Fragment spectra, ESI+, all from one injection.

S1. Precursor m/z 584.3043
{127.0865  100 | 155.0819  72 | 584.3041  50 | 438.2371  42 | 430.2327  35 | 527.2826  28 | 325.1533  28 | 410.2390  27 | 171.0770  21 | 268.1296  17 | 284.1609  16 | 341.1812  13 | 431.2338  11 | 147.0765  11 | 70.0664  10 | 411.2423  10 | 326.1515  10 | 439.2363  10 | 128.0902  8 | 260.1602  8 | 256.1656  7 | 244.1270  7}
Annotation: Ion C25H42N7O9+, likely [M+H]+ of C25H41N7O9; structure open. It comes off at 106 s.
Fragment ions: 584.3041 precursor | 527.2826 C23H39N6O8+ | 410.2390 C18H36NO9+ | 341.1812 C14H29O9+ | 326.1515 C20H22O4+• | 325.1533 C16H23NO6+• | 284.1609 C13H22N3O4+ | 268.1296 C12H18N3O4+ | 260.1602 C11H22N3O4+ | 256.1656 C12H22N3O3+ | 171.0770 C7H11N2O3+ | 155.0819 C7H11N2O2+ | 147.0765 C5H11N2O3+ | 127.0865 C6H11N2O+

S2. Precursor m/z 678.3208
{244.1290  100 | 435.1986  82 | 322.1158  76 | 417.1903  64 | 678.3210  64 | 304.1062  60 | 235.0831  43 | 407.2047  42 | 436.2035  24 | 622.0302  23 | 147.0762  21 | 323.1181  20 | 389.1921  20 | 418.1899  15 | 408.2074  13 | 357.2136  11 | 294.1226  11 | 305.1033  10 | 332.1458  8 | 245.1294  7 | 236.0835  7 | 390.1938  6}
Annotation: Tentative composition C29H44N9O10+. It comes off at 108 s.
Fragment ions: 678.3210 precursor | 418.1899 C11H28N7O10+ | 407.2047 C18H27N6O5+ | 389.1921 C17H29N2O8+ | 332.1458 C13H22N3O7+ | 304.1062 C14H10N9+ | 294.1226 C15H14N6O+• | 244.1290 C10H18N3O4+ | 235.0831 C10H11N4O3+ | 147.0762 C5H11N2O3+

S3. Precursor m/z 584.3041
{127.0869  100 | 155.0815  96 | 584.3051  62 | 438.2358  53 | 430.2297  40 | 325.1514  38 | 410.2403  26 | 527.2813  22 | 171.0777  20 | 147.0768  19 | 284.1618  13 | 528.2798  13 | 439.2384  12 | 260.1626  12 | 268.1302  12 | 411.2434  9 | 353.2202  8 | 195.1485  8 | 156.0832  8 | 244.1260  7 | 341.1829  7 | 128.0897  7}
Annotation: Ion C25H42N7O9+, likely [M+H]+ of C25H41N7O9; structure open. It comes off at 102 s.
Fragment ions: 584.3051 precursor | 438.2358 C20H32N5O6+ | 430.2297 C18H32N5O7+ | 341.1829 C15H25N4O5+ | 325.1514 C14H21N4O5+ | 260.1626 C12H18N7+ | 244.1260 C5H18N5O6+ | 155.0815 C7H11N2O2+ | 147.0768 C5H11N2O3+ | 127.0869 C6H11N2O+

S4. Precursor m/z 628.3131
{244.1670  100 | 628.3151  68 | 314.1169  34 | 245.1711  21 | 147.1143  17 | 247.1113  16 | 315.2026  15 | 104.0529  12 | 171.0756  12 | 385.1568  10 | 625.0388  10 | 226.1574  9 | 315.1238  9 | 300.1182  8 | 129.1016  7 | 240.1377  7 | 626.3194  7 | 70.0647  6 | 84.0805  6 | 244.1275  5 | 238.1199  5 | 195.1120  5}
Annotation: Ion C27H46N7O8S+, likely [M+H]+ of C27H45N7O8S; structure open. It comes off at 112 s.
Structure candidates for C27H45N7O8S [M+H]+, most likely first: CSCCC(NC(=O)C(C)NC(=O)C1CCC(=O)N1)C(=O)NC(C)C(=O)N1CCCC1C(=O)NC(CCCCN)C(=O)O (in silico), p=0.19 | not listed, p=0.81
Fragment ions: 628.3151 precursor | 315.2026 C14H27N4O4+ | 314.1169 C13H20N3O4S+ | 238.1199 C11H16N3O3+ | 171.0756 C5H9N5O2+• | 104.0529 C4H10NS+ | 84.0805 C5H10N+ | 70.0647 C4H8N+

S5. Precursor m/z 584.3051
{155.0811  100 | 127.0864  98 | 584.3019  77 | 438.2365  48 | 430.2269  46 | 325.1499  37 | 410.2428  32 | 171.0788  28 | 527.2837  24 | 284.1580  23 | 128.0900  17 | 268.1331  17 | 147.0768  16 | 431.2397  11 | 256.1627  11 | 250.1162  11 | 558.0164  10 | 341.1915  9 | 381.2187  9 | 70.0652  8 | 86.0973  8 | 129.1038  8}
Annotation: Ion C25H42N7O9+, likely [M+H]+ of C25H41N7O9; structure open. It comes off at 100 s.
Fragment ions: 584.3019 precursor | 527.2837 C23H39N6O8+ | 430.2269 C13H32N7O9+ | 341.1915 C13H29N2O8+ | 325.1499 C13H25O9+ | 268.1331 C17H18NO2+ | 256.1627 C7H22N5O5+ | 171.0788 C10H9N3+• | 155.0811 C7H11N2O2+ | 147.0768 C5H11N2O3+ | 127.0864 C6H11N2O+ | 86.0973 C5H12N+ | 70.0652 C4H8N+

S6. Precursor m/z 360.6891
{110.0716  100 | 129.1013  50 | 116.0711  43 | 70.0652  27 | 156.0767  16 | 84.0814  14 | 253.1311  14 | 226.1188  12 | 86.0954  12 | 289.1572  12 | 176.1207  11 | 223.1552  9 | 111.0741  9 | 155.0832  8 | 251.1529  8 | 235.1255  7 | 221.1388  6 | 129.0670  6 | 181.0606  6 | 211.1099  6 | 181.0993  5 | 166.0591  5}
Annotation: Small ions: 156.0767 C6H10N3O2+, 116.0711 C5H10NO2+, 110.0716 C5H8N3+, 84.0814 C5H10N+, 70.0652 C4H8N+. Formula: undetermined. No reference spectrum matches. It comes off at 106 s.

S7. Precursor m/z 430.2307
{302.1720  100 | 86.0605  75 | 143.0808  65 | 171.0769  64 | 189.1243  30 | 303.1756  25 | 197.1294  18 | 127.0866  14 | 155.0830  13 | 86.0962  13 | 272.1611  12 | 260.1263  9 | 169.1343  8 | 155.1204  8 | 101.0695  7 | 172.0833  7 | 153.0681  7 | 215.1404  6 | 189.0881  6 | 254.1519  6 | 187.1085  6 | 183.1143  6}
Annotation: Ion C18H32N5O7+, likely [M+H]+ of C18H31N5O7; structure open. A better scan would help confirm this. It comes off at 108 s.
Fragment ions: 302.1720 C13H24N3O5+ | 272.1611 C12H22N3O4+ | 197.1294 C10H17N2O2+ | 189.1243 C8H17N2O3+ | 189.0881 C7H13N2O4+ | 187.1085 C8H15N2O3+ | 172.0833 C5H10N5O2+ | 171.0769 C7H11N2O3+ | 169.1343 C9H17N2O+ | 127.0866 C6H11N2O+ | 86.0962 C5H12N+ | 86.0605 C4H8NO+

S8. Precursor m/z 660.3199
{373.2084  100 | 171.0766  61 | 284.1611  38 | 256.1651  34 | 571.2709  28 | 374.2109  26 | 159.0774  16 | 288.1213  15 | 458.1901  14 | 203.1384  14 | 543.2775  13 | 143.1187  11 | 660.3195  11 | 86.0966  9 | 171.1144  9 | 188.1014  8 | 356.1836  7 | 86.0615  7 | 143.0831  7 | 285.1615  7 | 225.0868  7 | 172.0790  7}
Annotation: Tentative composition C27H46N7O12+. It comes off at 98 s.
Fragment ions: 660.3195 precursor | 543.2775 C23H39N6O9+ | 356.1836 C17H22N7O2+ | 288.1213 C12H14N7O2+ | 284.1611 C13H22N3O4+ | 225.0868 C10H13N2O4+ | 171.0766 C7H11N2O3+ | 159.0774 C6H11N2O3+ | 143.1187 C7H15N2O+ | 86.0966 C5H12N+

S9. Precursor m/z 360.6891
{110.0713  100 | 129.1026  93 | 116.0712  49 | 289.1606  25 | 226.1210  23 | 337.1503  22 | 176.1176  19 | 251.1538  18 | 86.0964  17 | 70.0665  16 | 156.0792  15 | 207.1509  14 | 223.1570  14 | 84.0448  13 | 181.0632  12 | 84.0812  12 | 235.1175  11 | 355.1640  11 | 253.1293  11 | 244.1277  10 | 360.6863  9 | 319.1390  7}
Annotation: Small ions: 116.0712 C5H10NO2+, 110.0713 C5H8N3+, 86.0964 C5H12N+, 84.0812 C5H10N+, 84.0448 C4H6NO+. Formula: undetermined. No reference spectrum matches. It comes off at 109 s.

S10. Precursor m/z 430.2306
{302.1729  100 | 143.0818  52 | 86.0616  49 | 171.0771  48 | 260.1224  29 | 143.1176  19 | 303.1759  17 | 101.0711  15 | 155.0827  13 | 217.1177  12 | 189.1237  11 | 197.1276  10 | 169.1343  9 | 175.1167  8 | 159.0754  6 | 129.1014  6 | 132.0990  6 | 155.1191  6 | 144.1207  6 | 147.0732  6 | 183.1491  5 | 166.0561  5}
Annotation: Ion C18H32N5O7+, likely [M+H]+ of C18H31N5O7; structure open. Class: Carboxylic acids and derivatives. A better scan would help confirm this. It comes off at 102 s.
Structure candidates for C18H31N5O7 [M+H]+, most likely first: CC(C)CC(NC(=O)CN)C(=O)N1CC(O)CC1C(=O)NCC(=O)NC(C)C(=O)O (in silico), p=0.08 | CCC(C)C(NC(=O)CN)C(=O)N1CC(O)CC1C(=O)NCC(=O)NC(C)C(=O)O (in silico), p=0.03 | not listed, p=0.89
Fragment ions: 189.1237 C8H17N2O3+ | 183.1491 C10H19N2O+ | 171.0771 C7H11N2O3+ | 169.1343 C9H17N2O+ | 155.1191 C8H15N2O+ | 155.0827 C7H11N2O2+ | 143.1176 C7H15N2O+ | 143.0818 C6H11N2O2+ | 101.0711 C4H9N2O+

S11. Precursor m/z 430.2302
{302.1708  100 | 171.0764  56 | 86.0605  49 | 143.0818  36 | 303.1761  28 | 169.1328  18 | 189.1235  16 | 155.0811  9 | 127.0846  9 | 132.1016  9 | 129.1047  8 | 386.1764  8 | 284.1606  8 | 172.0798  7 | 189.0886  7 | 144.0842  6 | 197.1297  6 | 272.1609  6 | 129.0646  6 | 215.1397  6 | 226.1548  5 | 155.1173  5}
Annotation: Ion C18H32N5O7+, likely [M+H]+ of C18H31N5O7; structure open. A better scan would help confirm this. It comes off at 106 s.
Fragment ions: 302.1708 C13H24N3O5+ | 284.1606 C13H22N3O4+ | 272.1609 C12H22N3O4+ | 226.1548 C11H20N3O2+ | 215.1397 C10H19N2O3+ | 197.1297 C10H17N2O2+ | 189.1235 C8H17N2O3+ | 171.0764 C7H11N2O3+ | 155.1173 C8H15N2O+ | 155.0811 C7H11N2O2+ | 143.0818 C6H11N2O2+ | 132.1016 C6H14NO2+ | 86.0605 C4H8NO+

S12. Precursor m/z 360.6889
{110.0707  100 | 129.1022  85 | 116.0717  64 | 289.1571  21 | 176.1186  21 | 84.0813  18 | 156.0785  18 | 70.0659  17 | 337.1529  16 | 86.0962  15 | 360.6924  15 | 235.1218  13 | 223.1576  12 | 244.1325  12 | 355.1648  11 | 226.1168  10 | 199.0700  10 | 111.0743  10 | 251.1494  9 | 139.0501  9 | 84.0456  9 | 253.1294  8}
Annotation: Small ions: 139.0501 C6H7N2O2+, 86.0962 C5H12N+, 84.0813 C5H10N+. Formula: undetermined. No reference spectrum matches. It comes off at 108 s.

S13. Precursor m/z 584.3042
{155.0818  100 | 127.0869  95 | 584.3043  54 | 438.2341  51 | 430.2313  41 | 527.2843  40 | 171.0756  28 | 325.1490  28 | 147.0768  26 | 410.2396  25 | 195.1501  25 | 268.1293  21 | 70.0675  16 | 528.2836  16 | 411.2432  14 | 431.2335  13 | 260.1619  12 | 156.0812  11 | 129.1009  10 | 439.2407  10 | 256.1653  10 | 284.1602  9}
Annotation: Ion C25H42N7O9+, likely [M+H]+ of C25H41N7O9; structure open. It comes off at 99 s.
Fragment ions: 584.3043 precursor | 527.2843 C23H39N6O8+ | 439.2407 C17H35N4O9+ | 438.2341 C20H32N5O6+ | 430.2313 C18H32N5O7+ | 325.1490 C13H25O9+ | 284.1602 C13H22N3O4+ | 268.1293 C12H18N3O4+ | 256.1653 C12H22N3O3+ | 195.1501 C11H19N2O+ | 171.0756 C5H9N5O2+• | 156.0812 C11H10N+ | 155.0818 C7H11N2O2+ | 147.0768 C5H11N2O3+ | 127.0869 C6H11N2O+

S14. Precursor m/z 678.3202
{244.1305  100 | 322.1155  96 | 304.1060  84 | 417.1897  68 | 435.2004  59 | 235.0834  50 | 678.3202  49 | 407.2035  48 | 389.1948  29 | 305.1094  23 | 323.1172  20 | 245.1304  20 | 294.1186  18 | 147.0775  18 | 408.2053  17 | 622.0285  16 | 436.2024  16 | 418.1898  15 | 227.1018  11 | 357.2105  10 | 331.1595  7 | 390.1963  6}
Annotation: Tentative composition C29H44N9O10+. It comes off at 111 s.
Fragment ions: 678.3202 precursor | 435.2004 C19H27N6O6+ | 418.1898 C11H28N7O10+ | 417.1897 C19H25N6O5+ | 389.1948 C18H25N6O4+ | 357.2105 C11H29N6O7+ | 304.1060 C14H10N9+ | 294.1186 C11H20NO8+ | 235.0834 C10H11N4O3+ | 227.1018 C8H13N5O3+• | 147.0775 C5H11N2O3+

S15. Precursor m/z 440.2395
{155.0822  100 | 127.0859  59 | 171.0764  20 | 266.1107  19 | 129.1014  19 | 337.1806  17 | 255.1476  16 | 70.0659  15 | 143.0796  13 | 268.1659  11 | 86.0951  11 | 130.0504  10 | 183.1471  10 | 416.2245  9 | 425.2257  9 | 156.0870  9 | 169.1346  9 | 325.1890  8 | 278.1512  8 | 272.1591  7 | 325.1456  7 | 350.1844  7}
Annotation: Tentative composition C21H34N3O7+. It comes off at 112 s.
Fragment ions: 278.1512 C14H20N3O3+ | 268.1659 C13H22N3O3+ | 255.1476 C13H21NO4+• | 171.0764 C7H11N2O3+ | 169.1346 C9H17N2O+ | 155.0822 C7H11N2O2+ | 130.0504 C5H8NO3+ | 127.0859 C6H11N2O+ | 70.0659 C4H8N+

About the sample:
Organism: Bifidobacterium longum subsp. infantis
Mass spectrometer: impact HD
Extract: methanol-water (1:1)
Strain: ATCC 15697
Time: 48 h
Setting: anaerobic
Material: bacterial culture
Treatment: reference chemical compound mix
Medium: diluted BHI
Dataset: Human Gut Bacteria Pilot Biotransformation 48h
